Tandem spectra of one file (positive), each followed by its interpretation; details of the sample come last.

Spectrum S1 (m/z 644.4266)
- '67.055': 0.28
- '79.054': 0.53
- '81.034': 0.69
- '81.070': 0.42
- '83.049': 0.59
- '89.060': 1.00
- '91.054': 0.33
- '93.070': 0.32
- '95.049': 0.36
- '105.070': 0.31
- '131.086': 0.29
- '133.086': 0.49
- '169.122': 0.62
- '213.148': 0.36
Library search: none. No confident formula. Low-mass fragments fit 169.122 C10H17O2+, 131.086 C10H11+, 105.070 C8H9+, 95.049 C6H7O+, 93.070 C7H9+, 91.054 C7H7+, 89.060 C4H9O2+, 83.049 C5H7O+, 81.070 C6H9+, 81.034 C5H5O+, 79.054 C6H7+, 67.055 C5H7+. Elutes at 5.0 min.

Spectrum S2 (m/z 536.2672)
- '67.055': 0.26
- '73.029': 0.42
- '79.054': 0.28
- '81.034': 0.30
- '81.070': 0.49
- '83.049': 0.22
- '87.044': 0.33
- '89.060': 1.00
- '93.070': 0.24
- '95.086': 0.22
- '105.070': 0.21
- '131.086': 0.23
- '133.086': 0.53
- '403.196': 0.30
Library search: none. Tentative formulas, best first: C28H42NO7S+ (96% of fragment height). Assuming C28H42NO7S+: main product ions: 403.196 C23H31O4S+, 131.086 C10H11+, 105.070 C8H9+, 95.086 C7H11+, 93.070 C7H9+, 87.044 C4H7O2+, 83.049 C5H7O+, 81.070 C6H9+, 81.034 C5H5O+, 79.054 C6H7+, 73.029 C3H5O2+, 67.055 C5H7+. Elutes at 5.0 min.

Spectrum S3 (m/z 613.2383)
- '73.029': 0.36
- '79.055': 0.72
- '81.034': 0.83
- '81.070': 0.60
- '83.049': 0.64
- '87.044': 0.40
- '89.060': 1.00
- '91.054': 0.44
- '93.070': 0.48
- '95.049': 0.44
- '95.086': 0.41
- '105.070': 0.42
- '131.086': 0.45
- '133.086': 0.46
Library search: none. Tentative formulas, best first: C31H37N2O11+ (100% of fragment height). Low-mass fragments fit 131.086 C10H11+, 105.070 C8H9+, 95.086 C7H11+, 95.049 C6H7O+, 93.070 C7H9+, 91.054 C7H7+, 89.060 C4H9O2+, 87.044 C4H7O2+, 83.049 C5H7O+, 81.070 C6H9+, 81.034 C5H5O+, 79.055 C6H7+, 73.029 C3H5O2+. Elutes at 5.0 min.

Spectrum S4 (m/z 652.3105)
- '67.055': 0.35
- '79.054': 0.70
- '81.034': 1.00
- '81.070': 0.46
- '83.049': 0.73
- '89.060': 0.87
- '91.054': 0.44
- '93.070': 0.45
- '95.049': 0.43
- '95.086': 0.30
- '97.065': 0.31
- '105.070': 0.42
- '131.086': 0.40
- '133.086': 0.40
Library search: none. Tentative formulas, best first: C29H51NO13P+ (100% of fragment height); C36H46NO10+ (100% of fragment height). Low-mass fragments fit 131.086 C10H11+, 105.070 C8H9+, 97.065 C6H9O+, 95.086 C7H11+, 95.049 C6H7O+, 93.070 C7H9+, 91.054 C7H7+, 89.060 C4H9O2+, 83.049 C5H7O+, 81.070 C6H9+, 81.034 C5H5O+, 79.054 C6H7+, 67.055 C5H7+. Elutes at 5.0 min.

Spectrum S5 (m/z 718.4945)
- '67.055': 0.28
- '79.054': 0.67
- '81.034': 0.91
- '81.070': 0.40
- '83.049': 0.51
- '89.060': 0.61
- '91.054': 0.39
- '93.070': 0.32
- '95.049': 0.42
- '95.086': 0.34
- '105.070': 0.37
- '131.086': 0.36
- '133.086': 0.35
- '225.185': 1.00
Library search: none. Tentative formulas, best first: C34H72NO14+ (100% of fragment height). Low-mass fragments fit 131.086 C10H11+, 105.070 C8H9+, 95.086 C7H11+, 95.049 C6H7O+, 93.070 C7H9+, 91.054 C7H7+, 89.060 C4H9O2+, 83.049 C5H7O+, 81.070 C6H9+, 81.034 C5H5O+, 79.054 C6H7+, 67.055 C5H7+. Elutes at 5.0 min.

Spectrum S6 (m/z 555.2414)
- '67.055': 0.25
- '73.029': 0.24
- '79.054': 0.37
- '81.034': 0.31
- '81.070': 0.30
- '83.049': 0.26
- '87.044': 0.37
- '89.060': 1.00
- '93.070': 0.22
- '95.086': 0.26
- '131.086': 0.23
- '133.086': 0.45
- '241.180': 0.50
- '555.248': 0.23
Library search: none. Tentative formulas, best first: C27H39O12+ (100% of fragment height). Low-mass fragments fit 131.086 C10H11+, 95.086 C7H11+, 93.070 C7H9+, 89.060 C4H9O2+, 87.044 C4H7O2+, 83.049 C5H7O+, 81.070 C6H9+, 81.034 C5H5O+, 79.054 C6H7+, 73.029 C3H5O2+, 67.055 C5H7+. Elutes at 5.0 min.

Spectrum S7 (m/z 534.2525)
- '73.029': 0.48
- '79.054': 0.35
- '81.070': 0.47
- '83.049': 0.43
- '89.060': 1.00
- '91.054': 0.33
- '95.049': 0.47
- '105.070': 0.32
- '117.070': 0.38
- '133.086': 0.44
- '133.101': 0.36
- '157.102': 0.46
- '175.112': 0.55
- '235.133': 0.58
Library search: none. Tentative formulas, best first: C28H40NO7S+ (100% of fragment height); C24H40NO12+ (100% of fragment height); C22H41NNaO12+ (100% of fragment height). Low-mass fragments fit 157.102 C12H13+, 117.070 C9H9+, 105.070 C8H9+, 95.049 C6H7O+, 91.054 C7H7+, 89.060 C4H9O2+, 83.049 C5H7O+, 81.070 C6H9+, 79.054 C6H7+, 73.029 C3H5O2+. Elutes at 5.0 min.

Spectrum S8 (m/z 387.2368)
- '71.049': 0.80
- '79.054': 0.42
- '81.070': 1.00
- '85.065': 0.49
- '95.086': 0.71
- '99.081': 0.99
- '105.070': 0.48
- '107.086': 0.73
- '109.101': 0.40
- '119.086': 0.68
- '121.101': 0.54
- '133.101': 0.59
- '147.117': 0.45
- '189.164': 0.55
Tentative composition C20H35O7+. This scan alone may not settle the call. Confidence 0.89. Elutes at 5.0 min.
Fragment ions: 189.164 C14H21+; 147.117 C11H15+; 121.101 C9H13+; 119.086 C9H11+; 109.101 C8H13+; 107.086 C8H11+; 105.070 C8H9+; 99.081 C6H11O+; 95.086 C7H11+; 85.065 C5H9O+; 81.070 C6H9+; 79.054 C6H7+; 71.049 C4H7O+

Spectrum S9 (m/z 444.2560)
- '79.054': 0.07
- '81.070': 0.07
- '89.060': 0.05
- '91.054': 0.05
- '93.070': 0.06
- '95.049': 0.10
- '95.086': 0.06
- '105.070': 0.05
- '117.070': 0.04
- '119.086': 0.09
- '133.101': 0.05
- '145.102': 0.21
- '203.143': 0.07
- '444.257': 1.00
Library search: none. Tentative formulas, best first: C26H38NO3S+ (96% of fragment height). Low-mass fragments fit 145.102 C11H13+, 119.086 C9H11+, 117.070 C9H9+, 105.070 C8H9+, 95.086 C7H11+, 95.049 C6H7O+, 93.070 C7H9+, 91.054 C7H7+, 89.060 C4H9O2+, 81.070 C6H9+, 79.054 C6H7+. Elutes at 5.1 min.

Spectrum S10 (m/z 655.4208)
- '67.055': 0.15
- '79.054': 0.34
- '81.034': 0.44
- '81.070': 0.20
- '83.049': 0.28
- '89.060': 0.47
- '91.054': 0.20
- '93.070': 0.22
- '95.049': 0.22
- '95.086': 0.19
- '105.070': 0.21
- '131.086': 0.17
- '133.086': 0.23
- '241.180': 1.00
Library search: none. Tentative formulas, best first: C39H59O8+ (100% of fragment height). Top candidate: [M+H]+ of C39H58O8. Assuming C39H59O8+: fragments: 241.180 C14H25O3+, 131.086 C10H11+, 105.070 C8H9+, 95.086 C7H11+, 95.049 C6H7O+, 93.070 C7H9+, 91.054 C7H7+, 83.049 C5H7O+, 81.070 C6H9+, 81.034 C5H5O+, 79.054 C6H7+, 67.055 C5H7+. Elutes at 5.1 min.

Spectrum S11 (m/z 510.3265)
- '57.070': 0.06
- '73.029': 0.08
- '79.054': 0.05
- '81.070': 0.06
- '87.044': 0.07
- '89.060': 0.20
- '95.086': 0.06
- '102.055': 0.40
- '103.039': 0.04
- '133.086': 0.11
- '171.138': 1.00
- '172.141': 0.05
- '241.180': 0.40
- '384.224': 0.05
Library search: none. Tentative formulas, best first: C24H48NO10+ (94% of fragment height). Assuming C24H48NO10+: main product ions: 384.224 C16H34NO9+, 241.180 C14H25O3+, 171.138 C10H19O2+, 103.039 C4H7O3+, 95.086 C7H11+, 89.060 C4H9O2+, 87.044 C4H7O2+, 81.070 C6H9+, 79.054 C6H7+, 73.029 C3H5O2+, 57.070 C4H9+. Elutes at 5.2 min.

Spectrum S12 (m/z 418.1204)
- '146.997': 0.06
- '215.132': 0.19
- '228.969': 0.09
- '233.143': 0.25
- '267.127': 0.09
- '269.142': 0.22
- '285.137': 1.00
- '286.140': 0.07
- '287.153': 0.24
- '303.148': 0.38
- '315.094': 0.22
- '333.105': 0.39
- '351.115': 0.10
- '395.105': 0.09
Reads as metal adduct ion. Confidence 0.57. Elutes at 5.2 min.

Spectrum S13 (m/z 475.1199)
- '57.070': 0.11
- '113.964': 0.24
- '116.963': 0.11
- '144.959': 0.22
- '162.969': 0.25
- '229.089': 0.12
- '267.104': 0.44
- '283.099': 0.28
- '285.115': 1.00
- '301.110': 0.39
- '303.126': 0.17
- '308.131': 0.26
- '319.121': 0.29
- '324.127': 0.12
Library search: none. No confident formula. Low-mass fragments fit 57.070 C4H9+. Elutes at 5.2 min.

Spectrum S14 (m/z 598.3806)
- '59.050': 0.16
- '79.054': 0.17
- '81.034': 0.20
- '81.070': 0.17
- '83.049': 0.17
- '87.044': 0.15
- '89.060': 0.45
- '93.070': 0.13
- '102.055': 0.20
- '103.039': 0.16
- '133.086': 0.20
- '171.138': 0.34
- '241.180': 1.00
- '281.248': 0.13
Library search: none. Tentative formulas, best first: C28H56NO12+ (100% of fragment height). Assuming C28H56NO12+: fragments: 281.248 C18H33O2+, 241.180 C14H25O3+, 171.138 C10H19O2+, 103.039 C4H7O3+, 93.070 C7H9+, 89.060 C4H9O2+, 87.044 C4H7O2+, 83.049 C5H7O+, 81.070 C6H9+, 81.034 C5H5O+, 79.054 C6H7+, 59.050 C3H7O+. Elutes at 5.2 min.

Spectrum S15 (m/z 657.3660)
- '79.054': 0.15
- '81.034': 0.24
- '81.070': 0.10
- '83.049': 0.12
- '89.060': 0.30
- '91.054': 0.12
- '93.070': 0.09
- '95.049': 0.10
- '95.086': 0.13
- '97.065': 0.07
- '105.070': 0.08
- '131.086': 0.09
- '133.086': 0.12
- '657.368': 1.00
Tentatively HO-PEG14-OH, OCCOCCOCCOCCOCCOCCOCCOCCOCCOCCOCCOCCOCCOCCO (C28H58O15, [M+Na]+). Another ion of the same compound would help confirm this. Confidence 0.68. Elutes at 5.3 min.
Fragment ions: 657.368 C28H58NaO15+ (precursor); 131.086 C10H11+; 105.070 C8H9+; 97.065 C6H9O+; 95.086 C7H11+; 95.049 C6H7O+; 93.070 C7H9+; 91.054 C7H7+; 89.060 C4H9O2+; 83.049 C5H7O+; 81.070 C6H9+; 81.034 C5H5O+; 79.054 C6H7+

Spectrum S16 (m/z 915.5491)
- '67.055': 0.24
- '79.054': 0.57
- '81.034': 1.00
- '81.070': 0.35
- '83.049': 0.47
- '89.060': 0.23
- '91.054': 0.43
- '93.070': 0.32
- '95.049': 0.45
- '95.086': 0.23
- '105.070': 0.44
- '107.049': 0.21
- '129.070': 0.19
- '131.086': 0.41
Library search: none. No confident formula. Low-mass fragments fit 131.086 C10H11+, 129.070 C10H9+, 107.049 C7H7O+, 105.070 C8H9+, 95.086 C7H11+, 95.049 C6H7O+, 93.070 C7H9+, 91.054 C7H7+, 89.060 C4H9O2+, 83.049 C5H7O+, 81.070 C6H9+, 81.034 C5H5O+, 79.054 C6H7+, 67.055 C5H7+. Elutes at 5.4 min.

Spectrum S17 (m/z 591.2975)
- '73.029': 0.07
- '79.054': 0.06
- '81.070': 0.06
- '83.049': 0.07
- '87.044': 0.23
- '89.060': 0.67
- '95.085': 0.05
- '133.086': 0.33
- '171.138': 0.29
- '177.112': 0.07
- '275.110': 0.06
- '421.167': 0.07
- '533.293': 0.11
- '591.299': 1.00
Tentative composition C26H48NaO13+. Confidence 0.61. Elutes at 5.4 min.
Fragment ions: 591.299 C26H48NaO13+ (precursor); 533.293 C24H46NaO11+ (C2H2O2 lost); 421.167 C16H30NaO11+; 275.110 C10H20NaO7+; 171.138 C10H19O2+; 95.085 C7H11+; 89.060 C4H9O2+; 87.044 C4H7O2+; 83.049 C5H7O+; 81.070 C6H9+; 79.054 C6H7+; 73.029 C3H5O2+

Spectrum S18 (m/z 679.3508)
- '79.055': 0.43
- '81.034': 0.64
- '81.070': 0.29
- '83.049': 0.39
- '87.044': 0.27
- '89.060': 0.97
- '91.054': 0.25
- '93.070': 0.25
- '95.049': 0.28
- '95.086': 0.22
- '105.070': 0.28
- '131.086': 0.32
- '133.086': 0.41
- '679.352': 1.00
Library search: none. Tentative formulas, best first: C32H55O15+ (100% of fragment height); C36H55O10S+ (100% of fragment height). Low-mass fragments fit 131.086 C10H11+, 105.070 C8H9+, 95.086 C7H11+, 95.049 C6H7O+, 93.070 C7H9+, 91.054 C7H7+, 89.060 C4H9O2+, 87.044 C4H7O2+, 83.049 C5H7O+, 81.070 C6H9+, 81.034 C5H5O+, 79.055 C6H7+. Elutes at 5.4 min.

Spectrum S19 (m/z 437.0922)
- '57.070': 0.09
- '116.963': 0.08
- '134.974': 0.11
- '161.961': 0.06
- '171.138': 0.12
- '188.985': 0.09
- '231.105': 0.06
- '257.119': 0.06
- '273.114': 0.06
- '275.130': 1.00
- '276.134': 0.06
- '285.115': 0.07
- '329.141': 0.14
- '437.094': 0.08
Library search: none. No confident formula. Low-mass fragments fit 171.138 C10H19O2+, 57.070 C4H9+. Elutes at 5.4 min.

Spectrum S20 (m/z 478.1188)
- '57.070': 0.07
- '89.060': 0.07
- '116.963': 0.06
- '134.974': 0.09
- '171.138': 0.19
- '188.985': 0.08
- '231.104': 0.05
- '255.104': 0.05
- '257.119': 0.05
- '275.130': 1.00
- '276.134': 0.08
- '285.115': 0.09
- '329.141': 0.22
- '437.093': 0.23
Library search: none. No confident formula. Low-mass fragments fit 171.138 C10H19O2+, 89.060 C4H9O2+, 57.070 C4H9+. Elutes at 5.4 min.

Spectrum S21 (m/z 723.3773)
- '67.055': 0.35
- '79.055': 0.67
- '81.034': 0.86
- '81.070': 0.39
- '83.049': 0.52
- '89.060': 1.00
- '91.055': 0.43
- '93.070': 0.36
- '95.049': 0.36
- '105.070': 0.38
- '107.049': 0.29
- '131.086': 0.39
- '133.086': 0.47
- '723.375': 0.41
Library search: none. Tentative formulas, best first: C34H59O16+ (100% of fragment height). Low-mass fragments fit 131.086 C10H11+, 107.049 C7H7O+, 105.070 C8H9+, 95.049 C6H7O+, 93.070 C7H9+, 91.055 C7H7+, 89.060 C4H9O2+, 83.049 C5H7O+, 81.070 C6H9+, 81.034 C5H5O+, 79.055 C6H7+, 67.055 C5H7+. Elutes at 5.4 min.

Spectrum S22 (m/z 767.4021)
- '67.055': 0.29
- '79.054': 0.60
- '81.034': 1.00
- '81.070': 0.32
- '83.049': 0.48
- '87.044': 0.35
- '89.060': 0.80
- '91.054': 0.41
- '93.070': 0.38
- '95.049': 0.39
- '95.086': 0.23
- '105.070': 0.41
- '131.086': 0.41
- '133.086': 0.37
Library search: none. No confident formula. Low-mass fragments fit 131.086 C10H11+, 105.070 C8H9+, 95.086 C7H11+, 95.049 C6H7O+, 93.070 C7H9+, 91.054 C7H7+, 89.060 C4H9O2+, 87.044 C4H7O2+, 83.049 C5H7O+, 81.070 C6H9+, 81.034 C5H5O+, 79.054 C6H7+, 67.055 C5H7+. Elutes at 5.4 min.

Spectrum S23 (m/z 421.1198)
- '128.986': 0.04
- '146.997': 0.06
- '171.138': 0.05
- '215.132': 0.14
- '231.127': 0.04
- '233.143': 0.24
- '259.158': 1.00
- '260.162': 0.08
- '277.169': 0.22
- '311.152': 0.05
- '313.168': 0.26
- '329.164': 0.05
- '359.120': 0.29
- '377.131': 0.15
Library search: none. No confident formula. Neutral losses: CO2 to 377.131. Low-mass fragments fit 171.138 C10H19O2+. Elutes at 5.4 min.

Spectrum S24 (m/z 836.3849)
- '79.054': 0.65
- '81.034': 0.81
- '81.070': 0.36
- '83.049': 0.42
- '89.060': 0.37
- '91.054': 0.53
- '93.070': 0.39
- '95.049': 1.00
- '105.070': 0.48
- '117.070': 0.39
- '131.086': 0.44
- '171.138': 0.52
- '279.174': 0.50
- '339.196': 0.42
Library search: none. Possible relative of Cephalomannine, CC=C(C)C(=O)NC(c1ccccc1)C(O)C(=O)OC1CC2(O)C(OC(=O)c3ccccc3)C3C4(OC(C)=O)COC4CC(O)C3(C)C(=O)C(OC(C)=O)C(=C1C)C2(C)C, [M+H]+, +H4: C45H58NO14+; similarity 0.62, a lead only. No confident formula. Low-mass fragments fit 171.138 C10H19O2+, 131.086 C10H11+, 117.070 C9H9+, 105.070 C8H9+, 95.049 C6H7O+, 93.070 C7H9+, 91.054 C7H7+, 89.060 C4H9O2+, 83.049 C5H7O+, 81.070 C6H9+, 81.034 C5H5O+, 79.054 C6H7+. Elutes at 5.5 min.

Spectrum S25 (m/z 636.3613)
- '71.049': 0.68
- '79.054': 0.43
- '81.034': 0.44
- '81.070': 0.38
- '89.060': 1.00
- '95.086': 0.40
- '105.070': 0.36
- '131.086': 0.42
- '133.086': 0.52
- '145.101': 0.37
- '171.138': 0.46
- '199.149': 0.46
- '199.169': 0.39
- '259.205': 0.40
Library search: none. Tentative formulas, best first: C30H54NO13+ (95% of fragment height). Low-mass fragments fit 145.101 C11H13+, 131.086 C10H11+, 105.070 C8H9+, 95.086 C7H11+, 89.060 C4H9O2+, 81.070 C6H9+, 81.034 C5H5O+, 79.054 C6H7+, 71.049 C4H7O+. Elutes at 5.5 min.

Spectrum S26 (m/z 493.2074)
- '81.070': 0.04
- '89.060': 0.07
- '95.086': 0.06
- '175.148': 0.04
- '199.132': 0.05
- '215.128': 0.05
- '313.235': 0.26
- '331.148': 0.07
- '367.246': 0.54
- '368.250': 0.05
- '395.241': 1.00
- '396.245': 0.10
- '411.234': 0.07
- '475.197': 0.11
C20H38NaO10S+; most likely C20H38O10S as [M+Na]+. No structure assigned. Confidence 0.82. Elutes at 5.5 min.
Fragment ions: 475.197 C20H36NaO9S+ (H2O lost); 411.234 C20H36NaO7+ (H2O3S lost); 395.241 C20H36NaO6+ (H2O4S lost); 367.246 C19H36NaO5+; 313.235 C16H34NaO4+; 215.128 C11H19O4+; 199.132 C11H19O3+; 175.148 C13H19+; 95.086 C7H11+; 89.060 C4H9O2+; 81.070 C6H9+

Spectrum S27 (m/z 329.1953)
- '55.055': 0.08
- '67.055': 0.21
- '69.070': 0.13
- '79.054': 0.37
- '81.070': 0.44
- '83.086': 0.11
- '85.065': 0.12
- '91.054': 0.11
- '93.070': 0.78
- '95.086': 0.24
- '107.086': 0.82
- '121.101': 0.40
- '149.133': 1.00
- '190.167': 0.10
C17H29O6+; most likely C17H28O6 as [M+H]+. No structure assigned. Confidence 0.85. Elutes at 5.5 min.
Fragment ions: 149.133 C11H17+; 121.101 C9H13+; 107.086 C8H11+; 95.086 C7H11+; 93.070 C7H9+; 91.054 C7H7+; 85.065 C5H9O+; 83.086 C6H11+; 81.070 C6H9+; 79.054 C6H7+; 69.070 C5H9+; 67.055 C5H7+; 55.055 C4H7+

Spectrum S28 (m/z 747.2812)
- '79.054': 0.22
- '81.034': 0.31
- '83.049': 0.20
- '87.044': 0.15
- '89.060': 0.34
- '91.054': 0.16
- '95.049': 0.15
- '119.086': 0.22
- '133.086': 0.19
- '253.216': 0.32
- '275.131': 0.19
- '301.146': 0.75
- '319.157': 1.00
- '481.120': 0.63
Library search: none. Tentative formulas, best first: C32H47N2O18+ (100% of fragment height). Low-mass fragments fit 119.086 C9H11+, 95.049 C6H7O+, 91.054 C7H7+, 89.060 C4H9O2+, 87.044 C4H7O2+, 83.049 C5H7O+, 81.034 C5H5O+, 79.054 C6H7+. Elutes at 5.6 min.

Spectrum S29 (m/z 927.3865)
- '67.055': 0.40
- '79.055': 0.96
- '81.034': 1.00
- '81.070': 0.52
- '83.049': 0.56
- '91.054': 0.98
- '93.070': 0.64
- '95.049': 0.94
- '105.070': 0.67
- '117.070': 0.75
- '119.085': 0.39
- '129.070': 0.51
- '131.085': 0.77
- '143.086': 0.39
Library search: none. No confident formula. Low-mass fragments fit 143.086 C11H11+, 131.085 C10H11+, 129.070 C10H9+, 119.085 C9H11+, 117.070 C9H9+, 105.070 C8H9+, 95.049 C6H7O+, 93.070 C7H9+, 91.054 C7H7+, 83.049 C5H7O+, 81.070 C6H9+, 81.034 C5H5O+, 79.055 C6H7+, 67.055 C5H7+. Elutes at 5.6 min.

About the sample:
Instrument: Q Exactive
Study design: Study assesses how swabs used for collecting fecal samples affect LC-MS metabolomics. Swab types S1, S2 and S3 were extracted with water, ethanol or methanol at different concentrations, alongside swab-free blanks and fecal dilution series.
Run type: blank
Method: C18 RP-UHPLC Q Exactive positive
Project: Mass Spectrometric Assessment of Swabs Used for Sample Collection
